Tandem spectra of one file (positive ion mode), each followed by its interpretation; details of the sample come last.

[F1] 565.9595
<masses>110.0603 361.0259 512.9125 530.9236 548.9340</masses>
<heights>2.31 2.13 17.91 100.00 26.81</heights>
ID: Neutral losses: NH3 to 548.9340, H2O + NH3 to 530.9236. No confident formula. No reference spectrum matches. Retention time: 552 s.

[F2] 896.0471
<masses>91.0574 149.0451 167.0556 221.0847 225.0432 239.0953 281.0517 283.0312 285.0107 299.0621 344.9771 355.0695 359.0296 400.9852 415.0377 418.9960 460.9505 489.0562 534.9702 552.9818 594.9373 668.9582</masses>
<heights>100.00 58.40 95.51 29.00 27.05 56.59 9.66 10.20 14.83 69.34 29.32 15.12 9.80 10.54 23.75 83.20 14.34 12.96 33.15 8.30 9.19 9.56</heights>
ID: Reads as siloxane background ion. This scan alone may not settle the call. Retention time: 693 s.

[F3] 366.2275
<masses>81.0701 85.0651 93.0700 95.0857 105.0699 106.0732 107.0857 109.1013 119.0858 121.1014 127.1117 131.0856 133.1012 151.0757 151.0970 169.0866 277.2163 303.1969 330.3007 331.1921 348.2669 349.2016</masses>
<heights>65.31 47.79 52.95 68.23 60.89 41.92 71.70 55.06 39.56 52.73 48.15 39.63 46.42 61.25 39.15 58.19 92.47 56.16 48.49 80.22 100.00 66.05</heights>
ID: Ion formula probably C20H32NO5+. Retention time: 577 s.
Annotated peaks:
  81.0701 = C6H9+
  85.0651 = C5H9O+
  93.0700 = C7H9+
  95.0857 = C7H11+
  105.0699 = C8H9+
  107.0857 = C8H11+
  109.1013 = C8H13+
  119.0858 = C9H11+
  121.1014 = C9H13+
  127.1117 = C8H15O+
  131.0856 = C10H11+
  133.1012 = C10H13+
  151.0757 = C9H11O2+
  151.0970 = C6H15O4+
  169.0866 = C9H13O3+ (C11H19NO2 lost)
  277.2163 = C18H29O2+ (C2H3NO3 lost)
  349.2016 = C20H29O5+ (NH3 lost)

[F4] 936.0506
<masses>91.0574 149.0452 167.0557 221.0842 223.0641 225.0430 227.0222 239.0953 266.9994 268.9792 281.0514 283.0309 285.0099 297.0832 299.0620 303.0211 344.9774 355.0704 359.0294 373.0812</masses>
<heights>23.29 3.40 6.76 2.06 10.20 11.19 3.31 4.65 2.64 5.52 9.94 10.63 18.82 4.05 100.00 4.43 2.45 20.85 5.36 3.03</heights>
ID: Reads as siloxane background ion. Retention time: 778 s.

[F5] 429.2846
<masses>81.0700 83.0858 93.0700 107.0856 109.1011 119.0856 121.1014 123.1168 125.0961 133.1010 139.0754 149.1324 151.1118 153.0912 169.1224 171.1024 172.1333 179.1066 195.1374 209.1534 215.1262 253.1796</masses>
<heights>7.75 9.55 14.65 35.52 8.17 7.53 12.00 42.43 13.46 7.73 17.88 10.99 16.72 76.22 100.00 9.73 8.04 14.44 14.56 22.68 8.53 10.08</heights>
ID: C23H41O7+; most likely C23H40O7 as [M+H]+. No structure assigned. Retention time: 532 s.
Annotated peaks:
  81.0700 = C6H9+
  83.0858 = C6H11+
  93.0700 = C7H9+
  107.0856 = C8H11+
  109.1011 = C8H13+
  119.0856 = C9H11+
  121.1014 = C9H13+
  123.1168 = C9H15+
  125.0961 = C8H13O+
  133.1010 = C10H13+
  139.0754 = C8H11O2+
  149.1324 = C11H17+
  151.1118 = C10H15O+
  153.0912 = C9H13O2+
  169.1224 = C10H17O2+
  171.1024 = C9H15O3+
  179.1066 = C11H15O2+
  195.1374 = C12H19O2+
  209.1534 = C13H21O2+
  253.1796 = C15H25O3+ (C8H16O4 lost)

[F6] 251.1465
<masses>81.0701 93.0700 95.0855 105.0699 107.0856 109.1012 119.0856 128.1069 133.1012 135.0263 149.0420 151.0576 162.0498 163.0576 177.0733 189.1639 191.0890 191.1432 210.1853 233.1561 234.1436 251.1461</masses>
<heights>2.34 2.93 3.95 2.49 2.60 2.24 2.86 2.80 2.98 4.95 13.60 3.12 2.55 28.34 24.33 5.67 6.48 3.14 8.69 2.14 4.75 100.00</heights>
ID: C15H23OS+; most likely C15H22OS as [M+H]+. No structure assigned. Retention time: 590 s.
Annotated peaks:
  81.0701 = C6H9+ (C9H14OS lost)
  93.0700 = C7H9+ (C8H14OS lost)
  95.0855 = C7H11+ (C8H12OS lost)
  105.0699 = C8H9+ (C7H14OS lost)
  107.0856 = C8H11+ (C7H12OS lost)
  109.1012 = C8H13+ (C7H10OS lost)
  119.0856 = C9H11+ (C6H12OS lost)
  133.1012 = C10H13+ (C5H10OS lost)
  135.0263 = C8H7S+ (C7H16O lost)
  149.0420 = C9H9S+ (C6H14O lost)
  151.0576 = C9H11S+ (C6H12O lost)
  163.0576 = C10H11S+ (C5H12O lost)
  177.0733 = C11H13S+ (C4H10O lost)
  189.1639 = C14H21+ (CH2OS lost)
  191.0890 = C12H15S+ (C3H8O lost)
  191.1432 = C13H19O+ (C2H4S lost)
  234.1436 = C15H22S+•
  251.1461 = C15H23OS+ precursor

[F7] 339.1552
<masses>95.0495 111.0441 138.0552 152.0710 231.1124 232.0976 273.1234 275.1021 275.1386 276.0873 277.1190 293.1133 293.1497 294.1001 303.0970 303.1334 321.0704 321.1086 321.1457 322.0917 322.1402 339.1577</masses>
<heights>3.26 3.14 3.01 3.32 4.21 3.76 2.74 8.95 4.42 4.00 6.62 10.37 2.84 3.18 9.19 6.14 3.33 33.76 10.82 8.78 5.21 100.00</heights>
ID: Neutral losses: H2O to 321.1457, 2 H2O to 303.1334, C2H6O to 293.1133, CH2O2 + H2O to 275.1386. Small ions: 152.0710 C8H10NO2+, 138.0552 C7H8NO2+, 111.0441 C6H7O2+, 95.0495 C6H7O+. No confident formula. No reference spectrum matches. Retention time: 67 s.

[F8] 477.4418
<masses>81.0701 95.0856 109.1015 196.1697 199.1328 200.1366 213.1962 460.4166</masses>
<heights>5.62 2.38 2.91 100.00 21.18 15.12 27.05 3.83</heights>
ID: Ion formula C30H57N2O2+; adduct and structure open. This scan alone may not settle the call. Retention time: 710 s.
Annotated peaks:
  81.0701 = C6H9+
  196.1697 = C12H22NO+
  213.1962 = C12H25N2O+

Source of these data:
Source given for the study: environmental samples
Acquired on: Q Exactive
Study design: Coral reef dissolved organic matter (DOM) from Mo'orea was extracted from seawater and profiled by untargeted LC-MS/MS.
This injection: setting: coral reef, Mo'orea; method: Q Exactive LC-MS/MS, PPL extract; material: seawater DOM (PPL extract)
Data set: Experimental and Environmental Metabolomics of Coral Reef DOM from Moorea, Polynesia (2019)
